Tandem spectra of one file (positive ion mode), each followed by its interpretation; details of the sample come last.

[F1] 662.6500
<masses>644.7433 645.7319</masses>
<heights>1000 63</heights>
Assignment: Reads as inorganic or metal-containing ion. Confidence 0.65. Eluted at 65.0 min.

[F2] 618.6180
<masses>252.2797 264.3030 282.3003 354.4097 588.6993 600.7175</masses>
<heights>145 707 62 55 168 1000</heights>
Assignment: Ion formula C41H80NO2+; adduct and structure open. A better scan would help confirm this. Some main peaks are unassigned, so the spectrum may be mixed. Eluted at 65.0 min.

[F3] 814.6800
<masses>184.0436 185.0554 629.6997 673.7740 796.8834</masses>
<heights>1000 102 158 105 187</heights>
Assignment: Likely the lipid SM 41:3;O2 (C46H89N2O6P, [M+NH4]+). A better scan would help confirm this. Confidence 0.72. Eluted at 65.1 min.
Fragment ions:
  629.6997 C45H89+

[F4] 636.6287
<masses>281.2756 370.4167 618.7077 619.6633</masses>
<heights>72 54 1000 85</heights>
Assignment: Ion formula probably C41H82NO3+. Eluted at 65.1 min.

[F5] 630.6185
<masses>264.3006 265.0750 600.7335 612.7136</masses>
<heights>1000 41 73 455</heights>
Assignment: Ion formula probably C42H80NO2+. A better scan would help confirm this. Some main peaks are unassigned, so the spectrum may be mixed. Eluted at 65.1 min.

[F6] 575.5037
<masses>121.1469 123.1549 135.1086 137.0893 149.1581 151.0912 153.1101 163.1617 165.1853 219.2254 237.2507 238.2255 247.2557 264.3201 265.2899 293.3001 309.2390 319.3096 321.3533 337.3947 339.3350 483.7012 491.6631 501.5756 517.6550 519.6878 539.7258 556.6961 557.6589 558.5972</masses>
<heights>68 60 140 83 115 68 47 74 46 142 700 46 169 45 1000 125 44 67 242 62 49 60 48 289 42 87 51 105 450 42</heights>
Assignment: Ion formula probably C37H67O4+. Eluted at 65.2 min.

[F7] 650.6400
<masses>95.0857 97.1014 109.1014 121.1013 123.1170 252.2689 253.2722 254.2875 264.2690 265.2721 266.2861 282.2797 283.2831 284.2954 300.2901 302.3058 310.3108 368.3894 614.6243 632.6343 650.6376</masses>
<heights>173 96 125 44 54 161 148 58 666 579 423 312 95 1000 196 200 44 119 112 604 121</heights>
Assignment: Tentatively the lipid Cer 42:1;O2 (C42H83NO3, [M+H]+). Confidence 0.52. Eluted at 65.2 min.
Fragment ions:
  95.0857 C7H11+
  97.1014 C7H13+
  109.1014 C8H13+
  121.1013 C9H13+
  123.1170 C9H15+
  252.2689 C17H34N+
  264.2690 C18H34N+
  266.2861 C18H36N+
  282.2797 C18H36NO+
  284.2954 C18H38NO+
  300.2901 C18H38NO2+
  302.3058 C18H40NO2+
  310.3108 C20H40NO+
  368.3894 C24H50NO+
  614.6243 C42H80NO+
  632.6343 C42H82NO2+
  650.6376 C42H84NO3+ (precursor)

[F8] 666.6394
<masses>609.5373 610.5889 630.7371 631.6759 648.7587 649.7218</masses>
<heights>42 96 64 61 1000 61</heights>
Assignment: Ion formula probably C42H84NO4+. Some main peaks are unassigned, so the spectrum may be mixed. Eluted at 65.3 min.

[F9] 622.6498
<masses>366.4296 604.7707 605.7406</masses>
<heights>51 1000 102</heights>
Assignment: Ion formula probably C41H84NO2+. A better scan would help confirm this. Eluted at 65.3 min.

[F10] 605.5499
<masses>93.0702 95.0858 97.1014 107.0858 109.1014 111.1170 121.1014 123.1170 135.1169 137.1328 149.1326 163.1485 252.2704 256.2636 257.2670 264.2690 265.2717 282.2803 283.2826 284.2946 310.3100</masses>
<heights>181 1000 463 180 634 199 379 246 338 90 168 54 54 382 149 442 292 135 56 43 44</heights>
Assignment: C39H73O4+; most likely C39H74O5 as [M+H-H2O]+. No structure assigned. Class: Glycerolipids. Confidence 0.89. Eluted at 65.4 min.
Fragment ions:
  93.0702 C7H9+
  95.0858 C7H11+
  97.1014 C7H13+
  107.0858 C8H11+
  109.1014 C8H13+
  111.1170 C8H15+
  121.1014 C9H13+
  123.1170 C9H15+
  135.1169 C10H15+
  137.1328 C10H17+
  149.1326 C11H17+
  163.1485 C12H19+

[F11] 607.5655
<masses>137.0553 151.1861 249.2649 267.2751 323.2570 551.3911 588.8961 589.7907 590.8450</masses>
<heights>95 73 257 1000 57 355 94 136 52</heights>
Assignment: Ion formula C39H75O4+; adduct and structure open. A better scan would help confirm this. Eluted at 65.5 min.

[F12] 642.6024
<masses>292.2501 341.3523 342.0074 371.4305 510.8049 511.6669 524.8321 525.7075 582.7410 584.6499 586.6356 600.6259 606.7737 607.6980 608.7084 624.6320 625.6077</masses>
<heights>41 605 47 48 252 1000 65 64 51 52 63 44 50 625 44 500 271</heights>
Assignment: Ion formula probably C39H80NO5+. Some main peaks are unassigned, so the spectrum may be mixed. Eluted at 65.5 min.

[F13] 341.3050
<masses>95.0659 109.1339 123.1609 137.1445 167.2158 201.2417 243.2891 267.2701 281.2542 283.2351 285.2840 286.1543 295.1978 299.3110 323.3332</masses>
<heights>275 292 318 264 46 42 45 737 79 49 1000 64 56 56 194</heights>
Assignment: Ion formula probably C21H41O3+. Eluted at 65.7 min.

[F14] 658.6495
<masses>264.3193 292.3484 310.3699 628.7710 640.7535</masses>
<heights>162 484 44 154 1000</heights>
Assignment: Ion formula C44H84NO2+; adduct and structure open. A better scan would help confirm this. Some main peaks are unassigned, so the spectrum may be mixed. Eluted at 65.7 min.

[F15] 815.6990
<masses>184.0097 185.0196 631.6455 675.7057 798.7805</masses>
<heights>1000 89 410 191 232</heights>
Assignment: Ion formula probably C47H96N2O6P+. Eluted at 65.7 min.

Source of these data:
Organism or sample type: Homo sapiens
Mass spectrometer: LTQ Orbitrap Velos
Treatment: icMERS-CoV infection
Method: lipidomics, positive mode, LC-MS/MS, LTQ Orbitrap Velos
Extract: MPLEx chloroform/methanol, lipid phase
Time: 36 h
Material: primary human airway epithelial cells
Title: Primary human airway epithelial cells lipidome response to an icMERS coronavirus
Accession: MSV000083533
